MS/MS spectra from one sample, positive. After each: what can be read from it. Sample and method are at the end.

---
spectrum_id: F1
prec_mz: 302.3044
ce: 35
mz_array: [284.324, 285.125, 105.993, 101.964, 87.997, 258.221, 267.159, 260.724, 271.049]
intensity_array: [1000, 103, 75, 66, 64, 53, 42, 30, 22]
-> Best ion formula, uncertain: C18H40NO2+. A better scan would help confirm this. Much of the strong signal is not assigned to this ion. RT 66.8 min.

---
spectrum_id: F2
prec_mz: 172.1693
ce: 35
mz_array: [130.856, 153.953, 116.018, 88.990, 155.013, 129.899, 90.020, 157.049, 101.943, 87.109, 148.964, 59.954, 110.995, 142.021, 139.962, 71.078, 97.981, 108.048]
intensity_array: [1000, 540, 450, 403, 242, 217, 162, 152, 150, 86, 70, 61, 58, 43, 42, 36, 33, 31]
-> Best ion formula, uncertain: C10H22NO+. Much of the strong signal is not assigned to this ion. RT 72.0 min.

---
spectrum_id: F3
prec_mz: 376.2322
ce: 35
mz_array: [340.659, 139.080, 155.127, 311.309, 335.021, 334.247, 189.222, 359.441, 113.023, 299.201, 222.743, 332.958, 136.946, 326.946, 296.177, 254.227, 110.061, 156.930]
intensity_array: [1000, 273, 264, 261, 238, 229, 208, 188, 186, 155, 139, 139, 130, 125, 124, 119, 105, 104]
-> Formula: undetermined. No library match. The spectrum may be mixed. RT 68.1 min.

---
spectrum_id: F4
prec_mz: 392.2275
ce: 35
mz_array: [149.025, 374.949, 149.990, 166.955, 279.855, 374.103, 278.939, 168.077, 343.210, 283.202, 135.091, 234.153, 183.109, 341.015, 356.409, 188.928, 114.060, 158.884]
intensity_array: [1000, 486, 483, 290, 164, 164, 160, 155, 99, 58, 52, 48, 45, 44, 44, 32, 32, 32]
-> Formula: undetermined. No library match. The spectrum may be mixed. RT 69.4 min.

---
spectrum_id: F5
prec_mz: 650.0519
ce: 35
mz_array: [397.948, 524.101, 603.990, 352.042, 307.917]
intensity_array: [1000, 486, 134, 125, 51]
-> Formula: undetermined. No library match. The spectrum may be mixed. RT 73.2 min.

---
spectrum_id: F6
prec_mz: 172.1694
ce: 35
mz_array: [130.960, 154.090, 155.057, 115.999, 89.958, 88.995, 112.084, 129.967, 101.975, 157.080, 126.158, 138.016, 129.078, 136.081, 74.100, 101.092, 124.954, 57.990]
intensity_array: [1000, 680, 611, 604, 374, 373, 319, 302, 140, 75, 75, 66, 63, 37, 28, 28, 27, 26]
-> Best ion formula, uncertain: C10H22NO+. Much of the strong signal is not assigned to this ion. The spectrum may be mixed. RT 71.6 min.

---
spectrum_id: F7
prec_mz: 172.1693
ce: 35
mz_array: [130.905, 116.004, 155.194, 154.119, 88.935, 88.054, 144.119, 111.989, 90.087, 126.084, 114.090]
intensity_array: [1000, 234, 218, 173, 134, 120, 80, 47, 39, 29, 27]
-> Best ion formula, uncertain: C10H22NO+. A better scan would help confirm this. Much of the strong signal is not assigned to this ion. RT 70.0 min.

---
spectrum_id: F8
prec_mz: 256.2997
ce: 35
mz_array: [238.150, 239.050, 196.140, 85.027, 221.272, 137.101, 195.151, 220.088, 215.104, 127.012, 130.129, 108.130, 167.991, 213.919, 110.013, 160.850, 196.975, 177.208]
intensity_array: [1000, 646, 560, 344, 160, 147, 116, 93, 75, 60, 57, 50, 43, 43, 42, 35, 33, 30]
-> Best ion formula, uncertain: C17H38N+. Much of the strong signal is not assigned to this ion. RT 71.1 min.

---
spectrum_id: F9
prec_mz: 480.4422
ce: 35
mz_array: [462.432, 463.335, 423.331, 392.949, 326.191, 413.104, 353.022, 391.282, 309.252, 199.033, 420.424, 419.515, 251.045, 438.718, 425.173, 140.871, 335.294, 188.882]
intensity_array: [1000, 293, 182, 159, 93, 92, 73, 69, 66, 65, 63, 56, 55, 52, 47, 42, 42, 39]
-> Precursor loses H2O to 462.432. Ranked ion formulas (unconfirmed): C30H58NO3+ 0.50. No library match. The spectrum may be mixed. RT 66.0 min.

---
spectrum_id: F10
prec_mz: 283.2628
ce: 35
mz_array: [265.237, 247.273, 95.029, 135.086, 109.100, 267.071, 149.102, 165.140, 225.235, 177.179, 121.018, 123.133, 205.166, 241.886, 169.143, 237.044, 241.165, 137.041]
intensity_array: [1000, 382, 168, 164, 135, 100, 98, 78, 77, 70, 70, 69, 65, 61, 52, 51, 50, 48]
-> Best ion formula, uncertain: C18H35O2+. Much of the strong signal is not assigned to this ion. RT 67.8 min.

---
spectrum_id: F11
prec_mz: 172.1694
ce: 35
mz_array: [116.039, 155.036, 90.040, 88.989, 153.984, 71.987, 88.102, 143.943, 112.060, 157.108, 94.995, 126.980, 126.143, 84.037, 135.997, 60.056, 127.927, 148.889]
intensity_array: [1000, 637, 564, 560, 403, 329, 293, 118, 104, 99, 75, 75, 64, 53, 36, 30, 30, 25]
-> Best ion formula, uncertain: C10H22NO+. Much of the strong signal is not assigned to this ion. The spectrum may be mixed. RT 69.1 min.

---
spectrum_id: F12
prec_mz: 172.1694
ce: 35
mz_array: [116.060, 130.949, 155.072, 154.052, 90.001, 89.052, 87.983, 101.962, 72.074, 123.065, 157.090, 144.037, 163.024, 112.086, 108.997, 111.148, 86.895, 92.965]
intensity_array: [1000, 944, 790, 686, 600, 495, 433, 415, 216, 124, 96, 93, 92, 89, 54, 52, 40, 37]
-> Best ion formula, uncertain: C10H22NO+. Much of the strong signal is not assigned to this ion. RT 70.6 min.

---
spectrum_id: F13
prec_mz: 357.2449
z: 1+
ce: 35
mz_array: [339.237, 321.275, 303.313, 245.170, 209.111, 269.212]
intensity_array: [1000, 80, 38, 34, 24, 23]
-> Ranked ion formulas (unconfirmed): C20H37O3S+ 0.31. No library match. The spectrum may be mixed. RT 67.4 min.

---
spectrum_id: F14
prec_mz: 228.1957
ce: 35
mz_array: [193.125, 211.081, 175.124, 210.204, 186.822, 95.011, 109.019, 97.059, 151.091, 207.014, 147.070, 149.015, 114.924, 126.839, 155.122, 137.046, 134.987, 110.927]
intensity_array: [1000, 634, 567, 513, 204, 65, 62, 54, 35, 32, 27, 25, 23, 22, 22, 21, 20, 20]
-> Best ion formula, uncertain: C13H26NO2+. Much of the strong signal is not assigned to this ion. RT 74.4 min.

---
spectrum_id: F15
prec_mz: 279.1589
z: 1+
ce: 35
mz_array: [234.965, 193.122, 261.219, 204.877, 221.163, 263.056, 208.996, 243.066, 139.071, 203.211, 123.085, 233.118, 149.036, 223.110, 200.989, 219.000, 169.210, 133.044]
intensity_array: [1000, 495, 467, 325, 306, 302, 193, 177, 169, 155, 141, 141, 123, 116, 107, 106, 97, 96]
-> Best ion formula, uncertain: C16H23O4+. Much of the strong signal is not assigned to this ion. RT 68.7 min.

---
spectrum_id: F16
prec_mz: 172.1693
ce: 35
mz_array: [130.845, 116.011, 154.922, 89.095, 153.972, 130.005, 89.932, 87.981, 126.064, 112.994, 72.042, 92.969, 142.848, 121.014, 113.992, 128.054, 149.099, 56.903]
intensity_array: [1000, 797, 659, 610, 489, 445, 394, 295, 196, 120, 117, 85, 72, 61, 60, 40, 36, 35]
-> Best ion formula, uncertain: C10H22NO+. A better scan would help confirm this. Much of the strong signal is not assigned to this ion. The spectrum may be mixed. RT 68.3 min.

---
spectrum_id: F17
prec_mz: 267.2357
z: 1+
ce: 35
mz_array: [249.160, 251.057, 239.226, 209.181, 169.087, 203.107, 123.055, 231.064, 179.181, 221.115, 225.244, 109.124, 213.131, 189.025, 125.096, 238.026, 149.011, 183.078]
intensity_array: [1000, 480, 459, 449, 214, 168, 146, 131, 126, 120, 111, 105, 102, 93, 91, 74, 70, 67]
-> Formula: undetermined. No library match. RT 73.9 min.

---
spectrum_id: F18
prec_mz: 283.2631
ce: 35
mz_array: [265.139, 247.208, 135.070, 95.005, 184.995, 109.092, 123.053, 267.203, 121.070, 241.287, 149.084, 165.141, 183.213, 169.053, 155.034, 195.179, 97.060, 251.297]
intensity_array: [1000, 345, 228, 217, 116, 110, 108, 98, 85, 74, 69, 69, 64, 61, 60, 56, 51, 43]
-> Best ion formula, uncertain: C18H35O2+. Much of the strong signal is not assigned to this ion. RT 71.0 min.

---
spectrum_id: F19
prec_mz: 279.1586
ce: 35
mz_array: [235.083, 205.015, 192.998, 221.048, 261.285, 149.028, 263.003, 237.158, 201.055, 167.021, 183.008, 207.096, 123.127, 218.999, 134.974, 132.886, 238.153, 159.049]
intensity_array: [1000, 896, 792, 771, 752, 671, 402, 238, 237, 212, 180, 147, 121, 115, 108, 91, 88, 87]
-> Best ion formula, uncertain: C16H23O4+. Much of the strong signal is not assigned to this ion. RT 69.1 min.

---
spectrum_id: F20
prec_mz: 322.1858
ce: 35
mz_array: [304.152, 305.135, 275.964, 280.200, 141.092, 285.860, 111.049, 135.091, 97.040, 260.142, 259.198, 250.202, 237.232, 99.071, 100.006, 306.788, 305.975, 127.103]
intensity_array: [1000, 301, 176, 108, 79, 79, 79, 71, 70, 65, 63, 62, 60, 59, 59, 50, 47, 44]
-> Formula: undetermined. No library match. RT 69.1 min.

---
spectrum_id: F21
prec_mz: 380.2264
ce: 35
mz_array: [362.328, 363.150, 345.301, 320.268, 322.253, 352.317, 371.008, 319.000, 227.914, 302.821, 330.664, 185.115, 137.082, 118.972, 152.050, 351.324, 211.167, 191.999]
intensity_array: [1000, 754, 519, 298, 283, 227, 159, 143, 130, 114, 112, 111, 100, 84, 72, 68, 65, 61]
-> Formula: undetermined. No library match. RT 72.1 min.

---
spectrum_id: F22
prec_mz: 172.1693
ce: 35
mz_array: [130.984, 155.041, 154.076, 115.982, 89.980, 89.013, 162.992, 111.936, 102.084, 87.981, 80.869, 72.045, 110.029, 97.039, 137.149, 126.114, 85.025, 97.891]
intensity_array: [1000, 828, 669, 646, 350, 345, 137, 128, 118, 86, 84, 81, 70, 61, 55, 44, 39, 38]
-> Best ion formula, uncertain: C10H22NO+. A better scan would help confirm this. Much of the strong signal is not assigned to this ion. The spectrum may be mixed. RT 67.3 min.

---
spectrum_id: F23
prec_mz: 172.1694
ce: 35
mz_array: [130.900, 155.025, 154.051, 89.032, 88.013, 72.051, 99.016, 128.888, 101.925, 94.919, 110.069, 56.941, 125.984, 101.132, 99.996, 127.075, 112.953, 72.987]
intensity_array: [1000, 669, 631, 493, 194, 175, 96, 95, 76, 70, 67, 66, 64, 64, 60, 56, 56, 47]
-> Best ion formula, uncertain: C10H22NO+. Much of the strong signal is not assigned to this ion. The spectrum may be mixed. RT 66.1 min.

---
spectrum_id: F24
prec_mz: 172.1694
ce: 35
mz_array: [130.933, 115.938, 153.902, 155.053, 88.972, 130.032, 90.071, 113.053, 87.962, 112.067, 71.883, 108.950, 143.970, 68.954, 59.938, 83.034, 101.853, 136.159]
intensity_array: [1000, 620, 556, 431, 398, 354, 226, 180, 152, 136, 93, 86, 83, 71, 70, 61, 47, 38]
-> Best ion formula, uncertain: C10H22NO+. Much of the strong signal is not assigned to this ion. The spectrum may be mixed. RT 67.8 min.

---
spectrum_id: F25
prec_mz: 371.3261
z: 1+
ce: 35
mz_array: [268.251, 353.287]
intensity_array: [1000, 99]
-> The ion is C21H43N2O3+. A better scan would help confirm this. (p = 0.95). RT 73.9 min.

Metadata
Mass spectrometer: LTQ-FT (Thermo Fisher Scientific)
Sample: blank or medium control
Project: LC-MS analysis of parsley
Repository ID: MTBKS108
